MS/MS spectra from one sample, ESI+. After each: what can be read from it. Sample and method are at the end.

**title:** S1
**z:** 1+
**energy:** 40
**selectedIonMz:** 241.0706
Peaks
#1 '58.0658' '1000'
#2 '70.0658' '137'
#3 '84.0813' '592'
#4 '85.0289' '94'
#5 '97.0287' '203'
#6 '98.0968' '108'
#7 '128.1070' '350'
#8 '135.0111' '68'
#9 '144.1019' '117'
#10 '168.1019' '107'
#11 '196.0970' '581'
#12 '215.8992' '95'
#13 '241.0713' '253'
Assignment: By mass alone: 97.0287 C5H5O2+, 85.0289 C4H5O2+, 70.0658 C4H8N+, 58.0658 C3H8N+. The spectrum may be mixed. Retention time: 1.4 min.

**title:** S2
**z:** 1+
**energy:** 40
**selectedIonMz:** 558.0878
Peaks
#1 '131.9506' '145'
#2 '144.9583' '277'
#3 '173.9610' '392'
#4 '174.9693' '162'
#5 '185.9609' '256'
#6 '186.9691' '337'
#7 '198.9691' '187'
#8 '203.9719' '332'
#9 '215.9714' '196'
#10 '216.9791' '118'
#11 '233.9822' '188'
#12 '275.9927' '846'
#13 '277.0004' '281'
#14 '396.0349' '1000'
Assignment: Reads as inorganic or metal-containing ion. Retention time: 1.4 min.

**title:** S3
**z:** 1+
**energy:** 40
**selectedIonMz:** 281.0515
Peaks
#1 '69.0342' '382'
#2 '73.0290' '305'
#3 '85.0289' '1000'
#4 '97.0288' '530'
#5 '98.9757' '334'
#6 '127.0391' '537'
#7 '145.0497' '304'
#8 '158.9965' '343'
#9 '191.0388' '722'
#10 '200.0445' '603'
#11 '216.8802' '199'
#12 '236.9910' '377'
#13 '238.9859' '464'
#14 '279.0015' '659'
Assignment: By mass alone: 85.0289 C4H5O2+, 73.0290 C3H5O2+, 69.0342 C4H5O+. The spectrum may be mixed. Retention time: 1.5 min.

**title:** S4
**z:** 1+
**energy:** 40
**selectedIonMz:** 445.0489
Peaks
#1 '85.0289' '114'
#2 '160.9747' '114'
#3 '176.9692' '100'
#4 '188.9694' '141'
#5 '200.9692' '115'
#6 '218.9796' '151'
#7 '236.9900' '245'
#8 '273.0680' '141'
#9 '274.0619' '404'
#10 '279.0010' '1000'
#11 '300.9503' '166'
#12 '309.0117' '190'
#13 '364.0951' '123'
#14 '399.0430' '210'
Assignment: By mass alone: 85.0289 C4H5O2+. Retention time: 1.5 min.

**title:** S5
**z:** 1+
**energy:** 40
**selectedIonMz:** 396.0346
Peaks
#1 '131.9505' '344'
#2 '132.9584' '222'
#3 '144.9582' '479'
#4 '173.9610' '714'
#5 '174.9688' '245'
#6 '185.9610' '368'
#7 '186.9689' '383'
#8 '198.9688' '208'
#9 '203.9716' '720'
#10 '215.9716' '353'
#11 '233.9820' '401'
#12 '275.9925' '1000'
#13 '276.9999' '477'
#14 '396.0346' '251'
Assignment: Reads as inorganic or metal-containing ion. Retention time: 1.5 min.

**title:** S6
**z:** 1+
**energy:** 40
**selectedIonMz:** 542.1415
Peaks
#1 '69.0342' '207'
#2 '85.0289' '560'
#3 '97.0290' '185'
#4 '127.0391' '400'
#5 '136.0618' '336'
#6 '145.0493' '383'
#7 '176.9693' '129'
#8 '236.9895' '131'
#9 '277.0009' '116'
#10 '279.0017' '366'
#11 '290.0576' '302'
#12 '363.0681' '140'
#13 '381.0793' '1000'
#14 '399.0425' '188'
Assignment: By mass alone: 97.0290 C5H5O2+, 85.0289 C4H5O2+, 69.0342 C4H5O+. Retention time: 1.5 min.

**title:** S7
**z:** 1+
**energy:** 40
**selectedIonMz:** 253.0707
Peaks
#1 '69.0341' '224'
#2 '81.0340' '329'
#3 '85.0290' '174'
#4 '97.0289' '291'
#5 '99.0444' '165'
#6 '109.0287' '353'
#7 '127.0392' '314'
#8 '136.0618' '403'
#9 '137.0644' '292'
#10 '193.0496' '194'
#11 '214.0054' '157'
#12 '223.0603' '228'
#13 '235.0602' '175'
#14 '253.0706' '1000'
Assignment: Composition C12H13O6+; not identified further. Retention time: 1.4 min.
Fragment ions: 69.0341 C4H5O+ (loss of C8H8O5); 81.0340 C5H5O+ (loss of C7H8O5); 85.0290 C4H5O2+ (loss of C8H8O4); 97.0289 C5H5O2+ (loss of C7H8O4); 99.0444 C5H7O2+ (loss of C7H6O4); 109.0287 C6H5O2+ (loss of C6H8O4); 127.0392 C6H7O3+ (loss of C6H6O3); 193.0496 C10H9O4+ (loss of C2H4O2); 223.0603 C11H11O5+ (loss of CH2O); 235.0602 C12H11O5+ (loss of H2O); 253.0706 C12H13O6+ precursor

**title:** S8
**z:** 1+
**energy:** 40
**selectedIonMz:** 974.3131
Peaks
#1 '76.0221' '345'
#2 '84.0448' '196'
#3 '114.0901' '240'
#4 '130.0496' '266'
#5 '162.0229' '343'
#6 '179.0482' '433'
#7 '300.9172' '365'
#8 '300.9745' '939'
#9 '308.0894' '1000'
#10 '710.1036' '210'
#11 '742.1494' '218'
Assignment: By mass alone: 130.0496 C5H8NO3+, 84.0448 C4H6NO+. Possible markers: 84.0448 (glutamate or glutamine fragment). Retention time: 1.4 min.

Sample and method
Organism: Triticum aestivum
Mass spectrometer: Thermo Q Exactive HF-X Orbitrap
Strain: Zhengmai 7698
Extract: 80% methanol
Method: positive polarity, C18
Material: grain
This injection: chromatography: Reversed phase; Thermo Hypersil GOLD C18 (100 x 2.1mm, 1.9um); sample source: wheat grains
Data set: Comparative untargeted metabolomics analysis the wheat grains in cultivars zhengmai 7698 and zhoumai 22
